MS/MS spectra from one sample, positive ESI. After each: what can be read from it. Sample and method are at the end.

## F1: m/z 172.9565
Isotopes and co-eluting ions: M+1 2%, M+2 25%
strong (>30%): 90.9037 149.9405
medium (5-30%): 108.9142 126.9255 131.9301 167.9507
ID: Likely inorganic or metal-containing ion. Confidence 0.80. Retention time: 2.4 min. Energy setting: 57.

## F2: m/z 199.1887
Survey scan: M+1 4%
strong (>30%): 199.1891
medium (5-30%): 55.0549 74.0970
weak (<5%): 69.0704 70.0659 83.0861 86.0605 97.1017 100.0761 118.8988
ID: [M+H]+ of C12H23NO, probably Azacyclotridecan-2-one, O=C1CCCCCCCCCCCN1. What was isolated is the M+1 isotope of that ion. Confidence 0.72. Retention time: 2.4 min. Energy setting: 57.

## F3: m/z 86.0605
strong (>30%): 69.0341 [C4H5O+ (NH3 lost)] 69.0705 86.0605 [precursor]
medium (5-30%): 56.0501 [C3H6N+ (CH2O lost)] 57.0579 58.0657 [C3H8N+ (CO lost)]
ID: Likely formula C4H7NO ([M+H]+, ion C4H8NO+). Confidence 0.95. The spectrum may be mixed. Retention time: 2.4 min. Energy setting: 57.
Ranked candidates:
0.12 2-Pyrrolidinone, OC1=NCCC1 as [M+H]+
0.04 gamma-Aminobutyric acid, NCCCC(=O)O as [M+H-H2O]+
0.84 not listed

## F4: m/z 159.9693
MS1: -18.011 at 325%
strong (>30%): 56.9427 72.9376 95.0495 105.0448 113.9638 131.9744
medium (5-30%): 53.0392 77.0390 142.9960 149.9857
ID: Likely iron adduct ion: FeC3H6NO3+. Confidence 0.97. Retention time: 2.4 min. Energy setting: 57.

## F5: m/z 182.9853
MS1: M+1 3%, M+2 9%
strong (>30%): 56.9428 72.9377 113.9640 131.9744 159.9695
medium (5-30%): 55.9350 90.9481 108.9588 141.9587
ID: Likely inorganic or metal-containing ion. Confidence 0.80. Retention time: 2.4 min. Energy setting: 57.

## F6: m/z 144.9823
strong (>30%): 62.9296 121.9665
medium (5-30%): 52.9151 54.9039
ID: Likely inorganic or metal-containing ion. Confidence 0.65. Retention time: 2.4 min. Energy setting: 57.

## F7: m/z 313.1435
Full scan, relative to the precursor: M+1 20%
strong (>30%): 91.0546 [C7H7+]
medium (5-30%): 65.0392 [C5H5+] 88.1186 110.9219 113.1387 149.0238 [C8H5O3+]
ID: Likely Benzyl butyl phthalate, CCCCOC(=O)c1ccccc1C(=O)OCc1ccccc1 or a close isomer (C19H20O4, [M+H]+). Confidence 0.84. Retention time: 2.4 min. Energy setting: 57.
Ranked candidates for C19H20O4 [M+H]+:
0.84 Benzyl butyl phthalate, CCCCOC(=O)c1ccccc1C(=O)OCc1ccccc1
0.16 not listed

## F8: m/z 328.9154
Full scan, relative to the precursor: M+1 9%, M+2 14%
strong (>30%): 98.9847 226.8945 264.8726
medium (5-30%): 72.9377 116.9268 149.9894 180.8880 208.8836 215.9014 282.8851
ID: Likely inorganic or metal-containing ion. Confidence 0.80. Retention time: 2.4 min. Energy setting: 57.

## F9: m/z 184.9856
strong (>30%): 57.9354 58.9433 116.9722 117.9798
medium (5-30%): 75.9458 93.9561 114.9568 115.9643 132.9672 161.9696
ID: Likely inorganic or metal-containing ion. Confidence 0.80. Retention time: 2.4 min. Energy setting: 57.

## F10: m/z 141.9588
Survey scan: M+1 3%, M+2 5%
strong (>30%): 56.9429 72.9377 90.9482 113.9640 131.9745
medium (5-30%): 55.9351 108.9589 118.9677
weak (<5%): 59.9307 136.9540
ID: Likely inorganic or metal-containing ion. Confidence 0.80. Retention time: 2.4 min. Energy setting: 57.

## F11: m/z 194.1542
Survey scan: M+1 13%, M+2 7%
strong (>30%): 194.1542 [precursor]
medium (5-30%): 188.9248
weak (<5%): 67.0548 [C5H7+] 70.0657 [C4H8N+] 79.0546 [C6H7+] 81.0703 [C6H9+] 93.0702 [C7H9+] 98.0603 [C5H8NO+ (C7H12 lost)] 107.0494 [C7H7O+ (C5H13N lost)] 135.0441
ID: Likely formula C12H19NO ([M+H]+, ion C12H20NO+). Confidence 0.73. Retention time: 2.4 min. Energy setting: 57.
Ranked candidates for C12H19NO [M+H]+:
0.16 1-azatricyclo[7.3.1.05,13]tridecan-2-one, O=C1CCC2CCCC3CCCN1C32
0.84 not listed

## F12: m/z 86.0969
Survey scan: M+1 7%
strong (>30%): 86.0969 [precursor]
medium (5-30%): 56.0501 [C3H6N+ (C2H6 lost)] 57.0580 69.0340 69.0705 [C5H9+ (NH3 lost)]
weak (<5%): 58.0658 [C3H8N+ (C2H4 lost)] 83.9925
ID: Likely formula C5H11N ([M+H]+, ion C5H12N+). Confidence 0.79. Retention time: 2.4 min. Energy setting: 57.
Ranked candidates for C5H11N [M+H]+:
0.15 pentan-2-imine, CCCC(C)=N
0.10 Piperidine, C1CCNCC1
0.75 not listed

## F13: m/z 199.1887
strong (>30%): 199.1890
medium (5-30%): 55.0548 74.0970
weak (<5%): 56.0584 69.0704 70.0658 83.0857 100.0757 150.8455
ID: Tentatively Azacyclotridecan-2-one, O=C1CCCCCCCCCCCN1 (C12H23NO, [M+H]+). What was isolated is the M+1 isotope of that ion. Confidence 0.57. Retention time: 2.4 min. Energy setting: 57.

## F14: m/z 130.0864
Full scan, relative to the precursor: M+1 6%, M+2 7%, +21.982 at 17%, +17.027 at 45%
strong (>30%): 84.0450 [C4H6NO+ (C2H6O lost)] 84.0812 [C5H10N+ (CH2O2 lost)]
medium (5-30%): 56.0502 [C3H6N+ (C3H6O2 lost)] 69.0343 [C4H5O+ (C2H7NO lost)] 130.0863 [precursor]
ID: Tentatively Pipecolic acid, O=C(O)C1CCCCN1 (C6H11NO2, [M+H]+). Confidence 0.69. Retention time: 2.5 min. Energy setting: 57.
Ranked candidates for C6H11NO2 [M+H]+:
0.69 Pipecolic acid, O=C(O)C1CCCCN1
0.31 not listed

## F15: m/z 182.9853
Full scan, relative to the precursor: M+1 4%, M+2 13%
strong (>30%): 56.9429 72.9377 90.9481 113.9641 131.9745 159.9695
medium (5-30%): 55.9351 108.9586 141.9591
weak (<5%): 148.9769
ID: Likely inorganic or metal-containing ion. Confidence 0.80. Retention time: 2.5 min. Energy setting: 57.

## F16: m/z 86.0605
strong (>30%): 69.0341 [C4H5O+ (NH3 lost)] 69.0705 86.0605 [precursor]
medium (5-30%): 56.0502 [C3H6N+ (CH2O lost)] 57.0581 58.0657 [C3H8N+ (CO lost)]
weak (<5%): 56.9418 57.0605
ID: Likely formula C4H7NO ([M+H]+, ion C4H8NO+). Confidence 0.94. The spectrum may be mixed. Retention time: 2.5 min. Energy setting: 57.
Ranked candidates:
0.12 2-Pyrrolidinone, OC1=NCCC1 as [M+H]+
0.04 gamma-Aminobutyric acid, NCCCC(=O)O as [M+H-H2O]+
0.84 not listed

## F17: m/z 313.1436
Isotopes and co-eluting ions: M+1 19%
strong (>30%): 91.0547 [C7H7+] 149.0239 [C8H5O3+]
medium (5-30%): 50.0525 65.0391 [C5H5+] 187.0764 [C12H11O2+] 217.9310 237.9879 279.0096
ID: Likely Benzyl butyl phthalate, CCCCOC(=O)c1ccccc1C(=O)OCc1ccccc1 or a close isomer (C19H20O4, [M+H]+). Confidence 0.83. Retention time: 2.5 min. Energy setting: 57.
Ranked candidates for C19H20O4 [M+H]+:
0.83 Benzyl butyl phthalate, CCCCOC(=O)c1ccccc1C(=O)OCc1ccccc1
0.17 not listed

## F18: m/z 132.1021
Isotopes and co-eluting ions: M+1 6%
strong (>30%): 86.0969 [C5H12N+ (CH2O2 lost)]
medium (5-30%): 69.0705 [C5H9+ (CH5NO2 lost)]
ID: Likely formula C6H13NO2 ([M+H]+, ion C6H14NO2+). Confidence 0.86. Retention time: 2.5 min. Energy setting: 57.
Ranked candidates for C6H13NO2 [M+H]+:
0.30 Norleucine, CCCCC(N)C(=O)O
0.09 Leucine, CC(C)CC(N)C(=O)O
0.61 not listed

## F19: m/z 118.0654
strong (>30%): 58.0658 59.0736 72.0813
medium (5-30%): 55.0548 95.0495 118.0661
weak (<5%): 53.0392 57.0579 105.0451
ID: Composition C8H8N+; not identified further. The spectrum may be mixed. Retention time: 2.5 min. Energy setting: 57.

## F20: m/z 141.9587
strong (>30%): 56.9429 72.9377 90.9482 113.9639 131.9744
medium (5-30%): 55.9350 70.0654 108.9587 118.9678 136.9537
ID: Likely inorganic or metal-containing ion. Confidence 0.80. Retention time: 2.5 min. Energy setting: 57.

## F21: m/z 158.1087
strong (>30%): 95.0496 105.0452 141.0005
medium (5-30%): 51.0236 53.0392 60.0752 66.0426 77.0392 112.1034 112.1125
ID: No confident formula. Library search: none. The spectrum may be mixed. Retention time: 2.5 min. Energy setting: 57.

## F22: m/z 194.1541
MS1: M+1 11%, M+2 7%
strong (>30%): 194.1541 [precursor]
medium (5-30%): 107.0495 [C7H7O+ (C5H13N lost)] 135.0445
weak (<5%): 58.0658 [C3H8N+] 67.0546 [C5H7+] 70.0656 [C4H8N+] 79.0546 [C6H7+] 81.0702 [C6H9+] 98.0603 [C5H8NO+ (C7H12 lost)] 188.9248
ID: Likely formula C12H19NO ([M+H]+, ion C12H20NO+). Confidence 0.75. Retention time: 2.5 min. Energy setting: 57.
Ranked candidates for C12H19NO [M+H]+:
0.17 1-azatricyclo[7.3.1.05,13]tridecan-2-one, O=C1CCC2CCCC3CCCN1C32
0.83 not listed

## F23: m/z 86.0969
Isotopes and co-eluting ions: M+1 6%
strong (>30%): 86.0969 [precursor]
medium (5-30%): 57.0579 69.0340 69.0705 [C5H9+ (NH3 lost)]
weak (<5%): 56.0500 [C3H6N+ (C2H6 lost)] 58.0656 [C3H8N+ (C2H4 lost)] 70.0653 [C4H8N+ (CH4 lost)] 84.0312
ID: Likely formula C5H11N ([M+H]+, ion C5H12N+). Confidence 0.79. Retention time: 2.5 min. Energy setting: 57.
Ranked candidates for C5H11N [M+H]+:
0.15 pentan-2-imine, CCCC(C)=N
0.10 Piperidine, C1CCNCC1
0.75 not listed

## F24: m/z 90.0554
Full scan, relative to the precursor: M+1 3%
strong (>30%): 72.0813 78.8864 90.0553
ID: Composition C3H8NO2+; not identified further. This scan alone may not settle the call. Much of the strong signal is not assigned to this ion. Retention time: 2.5 min. Energy setting: 57.

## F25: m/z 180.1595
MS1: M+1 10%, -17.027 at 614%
strong (>30%): 89.0601 [C4H9O2+ (C4H13NO lost)] 90.0179 107.0708 [C4H11O3+ (C4H11N lost)] 139.0276
ID: Tentative composition C8H22NO3+. Confidence 0.54. Retention time: 2.5 min. Energy setting: 57.

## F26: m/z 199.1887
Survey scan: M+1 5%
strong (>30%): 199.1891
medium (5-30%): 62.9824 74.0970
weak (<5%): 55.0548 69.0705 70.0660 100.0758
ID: Tentatively Azacyclotridecan-2-one, O=C1CCCCCCCCCCCN1 (C12H23NO, [M+H]+). What was isolated is the M+1 isotope of that ion. Confidence 0.58. Retention time: 2.5 min. Energy setting: 57.

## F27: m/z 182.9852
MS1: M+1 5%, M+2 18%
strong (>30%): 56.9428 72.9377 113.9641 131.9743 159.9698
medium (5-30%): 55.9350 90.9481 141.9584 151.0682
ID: Likely inorganic or metal-containing ion. Confidence 0.80. Retention time: 2.5 min. Energy setting: 57.

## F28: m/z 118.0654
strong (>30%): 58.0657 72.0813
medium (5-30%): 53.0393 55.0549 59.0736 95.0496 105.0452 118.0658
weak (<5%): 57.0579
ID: Composition C8H8N+; not identified further. The spectrum may be mixed. Retention time: 2.6 min. Energy setting: 57.

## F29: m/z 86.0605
strong (>30%): 69.0704 86.0605 [precursor]
medium (5-30%): 56.0501 [C3H6N+ (CH2O lost)] 57.0580 58.0657 [C3H8N+ (CO lost)] 69.0340 [C4H5O+ (NH3 lost)]
weak (<5%): 68.0499 [C4H6N+ (H2O lost)]
ID: Likely formula C4H7NO ([M+H]+, ion C4H8NO+). Confidence 0.95. The spectrum may be mixed. Retention time: 2.6 min. Energy setting: 57.
Ranked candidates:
0.12 2-Pyrrolidinone, OC1=NCCC1 as [M+H]+
0.04 gamma-Aminobutyric acid, NCCCC(=O)O as [M+H-H2O]+
0.84 not listed

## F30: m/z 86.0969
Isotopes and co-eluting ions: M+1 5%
strong (>30%): 86.0969 [precursor]
medium (5-30%): 57.0580 69.0341 69.0704 [C5H9+ (NH3 lost)]
weak (<5%): 56.0500 [C3H6N+ (C2H6 lost)] 58.0658 [C3H8N+ (C2H4 lost)]
ID: Likely formula C5H11N ([M+H]+, ion C5H12N+). Confidence 0.87. Retention time: 2.6 min. Energy setting: 57.
Ranked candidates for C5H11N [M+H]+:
0.40 Piperidine, C1CCNCC1
0.10 3-methylbutan-1-imine, CC(C)CC=N
0.04 2-methylbutan-1-imine, CCC(C)C=N
0.46 not listed

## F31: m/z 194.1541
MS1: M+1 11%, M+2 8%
strong (>30%): 194.1541 [precursor]
weak (<5%): 67.0548 [C5H7+] 70.0657 [C4H8N+] 79.0545 [C6H7+] 81.0705 [C6H9+] 84.0448 [C4H6NO+] 91.0547 [C7H7+] 98.0603 [C5H8NO+ (C7H12 lost)] 107.0495 [C7H7O+ (C5H13N lost)] 135.0441
ID: Likely formula C12H19NO ([M+H]+, ion C12H20NO+). Confidence 0.75. Retention time: 2.6 min. Energy setting: 57.
Ranked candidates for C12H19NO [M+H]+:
0.17 1-azatricyclo[7.3.1.05,13]tridecan-2-one, O=C1CCC2CCCC3CCCN1C32
0.83 not listed

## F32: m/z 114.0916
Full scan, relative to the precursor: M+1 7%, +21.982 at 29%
strong (>30%): 114.0917 [precursor]
medium (5-30%): 68.0502 [C4H6N+ (C2H6O lost)] 69.0706 [C5H9+ (CH3NO lost)] 72.9376 79.0549 [C6H7+ (H2O + NH3 lost)] 86.0608 [C4H8NO+ (C2H4 lost)] 96.0812 [C6H10N+ (H2O lost)] 97.0658 [C6H9O+ (NH3 lost)] 102.0718
weak (<5%): 55.0550 [C4H7+ (C2H5NO lost)]
ID: Tentatively Caprolactam, OC1=NCCCCC1 (C6H11NO, [M+H]+). Confidence 0.63. Retention time: 2.6 min. Energy setting: 57.
Ranked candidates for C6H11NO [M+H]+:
0.63 Caprolactam, OC1=NCCCCC1
0.03 Cyclohexanone oxime, ON=C1CCCCC1
0.34 not listed

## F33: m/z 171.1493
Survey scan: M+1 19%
strong (>30%): 72.0450 [C3H6NO+ (C6H13N lost)] 89.0714 [C3H9N2O+ (C6H10 lost)] 171.1497 [precursor]
medium (5-30%): 55.0549 [C4H7+] 83.0860 [C6H11+ (C3H8N2O lost)] 83.9927
ID: Likely formula C9H18N2O ([M+H]+, ion C9H19N2O+). Confidence 0.89. Retention time: 2.6 min. Energy setting: 57.
Ranked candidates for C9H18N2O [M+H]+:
0.28 3-Cyclohexyl-1,1-dimethylurea, CN(C)C(=O)NC1CCCCC1
0.72 not listed

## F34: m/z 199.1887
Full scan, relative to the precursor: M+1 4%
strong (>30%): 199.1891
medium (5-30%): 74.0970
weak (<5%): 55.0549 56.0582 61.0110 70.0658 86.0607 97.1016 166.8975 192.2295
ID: Tentatively Azacyclotridecan-2-one, O=C1CCCCCCCCCCCN1 (C12H23NO, [M+H]+). What was isolated is the M+1 isotope of that ion. Confidence 0.54. Retention time: 2.6 min. Energy setting: 57.

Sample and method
Mass spectrometer: Thermo Q Exactive HF hybrid Orbitrap
Run type: blank
Project: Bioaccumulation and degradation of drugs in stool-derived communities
